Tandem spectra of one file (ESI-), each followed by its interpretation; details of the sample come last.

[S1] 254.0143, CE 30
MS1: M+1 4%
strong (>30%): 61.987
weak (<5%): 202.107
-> Likely inorganic or metal-containing ion. Confidence 0.65. RT 301 s.

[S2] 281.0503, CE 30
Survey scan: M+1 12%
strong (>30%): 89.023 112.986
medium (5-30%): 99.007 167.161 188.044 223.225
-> Best ion formula, uncertain: C9H13O10-. This ion alone may not settle the call. Confidence 0.83. RT 302 s.
Peak assignments: 112.986 C4HO4- | 99.007 C4H3O3- | 89.023 C3H5O3-

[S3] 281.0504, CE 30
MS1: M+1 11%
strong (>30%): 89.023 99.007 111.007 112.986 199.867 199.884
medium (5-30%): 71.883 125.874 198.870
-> Best ion formula, uncertain: C9H13O10-. This ion alone may not settle the call. Confidence 0.85. RT 315 s.
Peak assignments: 112.986 C4HO4- | 111.007 C5H3O3- | 99.007 C4H3O3- | 89.023 C3H5O3-

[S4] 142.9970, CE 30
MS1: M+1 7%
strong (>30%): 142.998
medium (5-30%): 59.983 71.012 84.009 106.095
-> Composition C5H3O5-; not identified further. A better scan would help confirm this. RT 303 s.

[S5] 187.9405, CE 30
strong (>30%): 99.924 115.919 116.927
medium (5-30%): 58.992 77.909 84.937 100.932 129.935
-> Likely inorganic or metal-containing ion. Confidence 0.80. RT 303 s.

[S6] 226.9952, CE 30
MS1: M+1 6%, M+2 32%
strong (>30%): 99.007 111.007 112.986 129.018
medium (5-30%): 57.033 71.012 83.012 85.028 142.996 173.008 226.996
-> Likely formula C6H9ClO7 ([M-H]-, ion C6H8ClO7-). Confidence 0.81. RT 312 s.
Ranked candidates: O=C1OC(C(O)CO)C2(O)OC12O as [M+Cl]-, p=0.08 | 5-[(1S)-1,2-dihydroxyethyl]-4-hydroperoxyoxolane-2,3-dione, O=C1OC(C(O)CO)C(OO)C1=O as [M+Cl]-, p=0.07 | 5-[(1S)-1,2-dihydroxyethyl]-3,3-dihydroxyoxolane-2,4-dione, O=C1OC(C(O)CO)C(=O)C1(O)O as [M+Cl]-, p=0.06 | O=C(O)C(O)C(O)C(Cl)C(O)C(=O)O as [M-H]- (in silico), p=0.04 | something else, p=0.75
Peak assignments: 226.996 precursor | 173.008 C6H5O6- | 142.996 C5H3O5- | 129.018 C5H5O4- | 112.986 C4HO4- | 111.007 C5H3O3- | 99.007 C4H3O3- | 85.028 C4H5O2- | 83.012 C4H3O2- | 71.012 C3H3O2- | 57.033 C3H5O-

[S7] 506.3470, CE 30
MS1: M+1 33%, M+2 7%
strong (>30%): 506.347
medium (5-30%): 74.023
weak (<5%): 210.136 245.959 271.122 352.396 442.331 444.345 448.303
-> Likely formula C29H49NO6 ([M-H]-, ion C29H48NO6-). Confidence 0.75. RT 307 s.
Peak assignments: 506.347 precursor | 448.303 C26H42NO5- | 444.345 C28H46NO3- | 442.331 C28H44NO3- | 74.023 C2H4NO2-

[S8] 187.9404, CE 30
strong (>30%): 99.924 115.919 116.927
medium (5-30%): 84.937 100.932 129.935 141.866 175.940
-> Likely inorganic or metal-containing ion. Confidence 0.80. RT 314 s.

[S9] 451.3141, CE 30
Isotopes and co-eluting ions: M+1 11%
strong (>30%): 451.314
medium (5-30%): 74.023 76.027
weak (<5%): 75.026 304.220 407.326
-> Fragments with one fitting formula: 74.023 C2H4NO2-. Possible markers: 74.023 (glycinate). Formula candidates: C25H43N2O5- 0.17. RT 297 s.

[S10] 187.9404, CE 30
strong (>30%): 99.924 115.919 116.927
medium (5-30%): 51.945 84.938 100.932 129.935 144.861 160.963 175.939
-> Likely inorganic or metal-containing ion. Confidence 0.80. RT 307 s.

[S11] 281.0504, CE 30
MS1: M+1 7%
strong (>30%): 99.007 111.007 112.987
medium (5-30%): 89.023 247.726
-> Best ion formula, uncertain: C9H13O10-. This ion alone may not settle the call. Confidence 0.81. RT 312 s.
Peak assignments: 112.987 C4HO4- | 111.007 C5H3O3- | 99.007 C4H3O3- | 89.023 C3H5O3-

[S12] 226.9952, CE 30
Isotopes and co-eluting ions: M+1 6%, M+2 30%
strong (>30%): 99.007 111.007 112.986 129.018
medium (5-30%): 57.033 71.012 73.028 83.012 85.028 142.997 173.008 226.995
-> Likely formula C6H9ClO7 ([M-H]-, ion C6H8ClO7-). Confidence 0.81. RT 301 s.
Ranked candidates: O=C1OC(C(O)CO)C2(O)OC12O as [M+Cl]-, p=0.08 | 5-[(1S)-1,2-dihydroxyethyl]-4-hydroperoxyoxolane-2,3-dione, O=C1OC(C(O)CO)C(OO)C1=O as [M+Cl]-, p=0.07 | 5-[(1S)-1,2-dihydroxyethyl]-3,3-dihydroxyoxolane-2,4-dione, O=C1OC(C(O)CO)C(=O)C1(O)O as [M+Cl]-, p=0.06 | O=C(O)C(O)C(O)C(Cl)C(O)C(=O)O as [M-H]- (in silico), p=0.04 | something else, p=0.75
Peak assignments: 226.995 precursor | 173.008 C6H5O6- | 142.997 C5H3O5- | 129.018 C5H5O4- | 112.986 C4HO4- | 111.007 C5H3O3- | 99.007 C4H3O3- | 85.028 C4H5O2- | 83.012 C4H3O2- | 73.028 C3H5O2- | 71.012 C3H3O2- | 57.033 C3H5O-

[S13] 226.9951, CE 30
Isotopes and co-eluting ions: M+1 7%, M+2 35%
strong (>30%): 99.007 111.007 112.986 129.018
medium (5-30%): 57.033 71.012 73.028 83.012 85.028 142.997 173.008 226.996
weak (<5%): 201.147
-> Likely formula C6H9ClO7 ([M-H]-, ion C6H8ClO7-). Confidence 0.81. RT 298 s.
Ranked candidates: O=C1OC(C(O)CO)C2(O)OC12O as [M+Cl]-, p=0.08 | 5-[(1S)-1,2-dihydroxyethyl]-4-hydroperoxyoxolane-2,3-dione, O=C1OC(C(O)CO)C(OO)C1=O as [M+Cl]-, p=0.07 | 5-[(1S)-1,2-dihydroxyethyl]-3,3-dihydroxyoxolane-2,4-dione, O=C1OC(C(O)CO)C(=O)C1(O)O as [M+Cl]-, p=0.06 | O=C(O)C(O)C(O)C(Cl)C(O)C(=O)O as [M-H]- (in silico), p=0.04 | something else, p=0.75
Peak assignments: 226.996 precursor | 173.008 C6H5O6- | 142.997 C5H3O5- | 129.018 C5H5O4- | 112.986 C4HO4- | 111.007 C5H3O3- | 99.007 C4H3O3- | 85.028 C4H5O2- | 83.012 C4H3O2- | 73.028 C3H5O2- | 71.012 C3H3O2- | 57.033 C3H5O-

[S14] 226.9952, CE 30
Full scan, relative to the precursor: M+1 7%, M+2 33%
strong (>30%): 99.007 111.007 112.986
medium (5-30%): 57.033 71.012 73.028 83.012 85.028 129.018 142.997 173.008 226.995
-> Likely formula C6H9ClO7 ([M-H]-, ion C6H8ClO7-). Confidence 0.81. RT 308 s.
Ranked candidates: O=C1OC(C(O)CO)C2(O)OC12O as [M+Cl]-, p=0.08 | 5-[(1S)-1,2-dihydroxyethyl]-4-hydroperoxyoxolane-2,3-dione, O=C1OC(C(O)CO)C(OO)C1=O as [M+Cl]-, p=0.07 | 5-[(1S)-1,2-dihydroxyethyl]-3,3-dihydroxyoxolane-2,4-dione, O=C1OC(C(O)CO)C(=O)C1(O)O as [M+Cl]-, p=0.06 | O=C(O)C(O)C(O)C(Cl)C(O)C(=O)O as [M-H]- (in silico), p=0.04 | something else, p=0.75
Peak assignments: 226.995 precursor | 173.008 C6H5O6- | 142.997 C5H3O5- | 129.018 C5H5O4- | 112.986 C4HO4- | 111.007 C5H3O3- | 99.007 C4H3O3- | 85.028 C4H5O2- | 83.012 C4H3O2- | 73.028 C3H5O2- | 71.012 C3H3O2- | 57.033 C3H5O-

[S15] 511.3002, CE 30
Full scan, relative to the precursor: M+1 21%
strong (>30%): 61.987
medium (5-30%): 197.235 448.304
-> Formula candidates: C26H43N2O8- 0.15. RT 297 s.

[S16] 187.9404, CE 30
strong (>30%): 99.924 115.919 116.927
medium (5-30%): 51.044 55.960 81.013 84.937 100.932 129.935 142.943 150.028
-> Likely inorganic or metal-containing ion. Confidence 0.80. RT 310 s.

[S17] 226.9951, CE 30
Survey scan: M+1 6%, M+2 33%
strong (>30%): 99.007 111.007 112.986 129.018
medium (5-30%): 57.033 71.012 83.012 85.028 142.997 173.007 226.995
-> Likely formula C6H9ClO7 ([M-H]-, ion C6H8ClO7-). Confidence 0.81. RT 315 s.
Ranked candidates: O=C1OC(C(O)CO)C2(O)OC12O as [M+Cl]-, p=0.08 | 5-[(1S)-1,2-dihydroxyethyl]-4-hydroperoxyoxolane-2,3-dione, O=C1OC(C(O)CO)C(OO)C1=O as [M+Cl]-, p=0.07 | 5-[(1S)-1,2-dihydroxyethyl]-3,3-dihydroxyoxolane-2,4-dione, O=C1OC(C(O)CO)C(=O)C1(O)O as [M+Cl]-, p=0.06 | O=C(O)C(O)C(O)C(Cl)C(O)C(=O)O as [M-H]- (in silico), p=0.04 | something else, p=0.75
Peak assignments: 226.995 precursor | 173.007 C6H5O6- | 142.997 C5H3O5- | 129.018 C5H5O4- | 112.986 C4HO4- | 111.007 C5H3O3- | 99.007 C4H3O3- | 85.028 C4H5O2- | 83.012 C4H3O2- | 71.012 C3H3O2- | 57.033 C3H5O-

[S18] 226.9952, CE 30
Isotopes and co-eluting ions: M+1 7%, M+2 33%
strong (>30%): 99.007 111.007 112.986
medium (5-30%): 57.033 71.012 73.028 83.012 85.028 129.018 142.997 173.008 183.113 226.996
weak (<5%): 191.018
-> Likely formula C6H9ClO7 ([M-H]-, ion C6H8ClO7-). Confidence 0.81. RT 305 s.
Ranked candidates: O=C1OC(C(O)CO)C2(O)OC12O as [M+Cl]-, p=0.08 | 5-[(1S)-1,2-dihydroxyethyl]-4-hydroperoxyoxolane-2,3-dione, O=C1OC(C(O)CO)C(OO)C1=O as [M+Cl]-, p=0.07 | 5-[(1S)-1,2-dihydroxyethyl]-3,3-dihydroxyoxolane-2,4-dione, O=C1OC(C(O)CO)C(=O)C1(O)O as [M+Cl]-, p=0.06 | O=C(O)C(O)C(O)C(Cl)C(O)C(=O)O as [M-H]- (in silico), p=0.04 | something else, p=0.75
Peak assignments: 226.996 precursor | 191.018 C6H7O7- | 173.008 C6H5O6- | 142.997 C5H3O5- | 129.018 C5H5O4- | 112.986 C4HO4- | 111.007 C5H3O3- | 99.007 C4H3O3- | 85.028 C4H5O2- | 83.012 C4H3O2- | 73.028 C3H5O2- | 71.012 C3H3O2- | 57.033 C3H5O-

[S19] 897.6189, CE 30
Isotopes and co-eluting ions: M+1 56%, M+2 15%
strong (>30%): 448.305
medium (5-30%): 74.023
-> Best ion formula, uncertain: C52H85N2O10-. Confidence 0.76. RT 297 s.
Peak assignments: 74.023 C2H4NO2-

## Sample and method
Mass spectrometer: Thermo Q Exactive Plus Orbitrap
Preparation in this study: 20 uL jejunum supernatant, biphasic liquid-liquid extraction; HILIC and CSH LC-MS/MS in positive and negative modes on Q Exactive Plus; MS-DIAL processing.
Method: HILIC, negative mode
Run type: pooled QC
This injection: material: Jejunum
Project: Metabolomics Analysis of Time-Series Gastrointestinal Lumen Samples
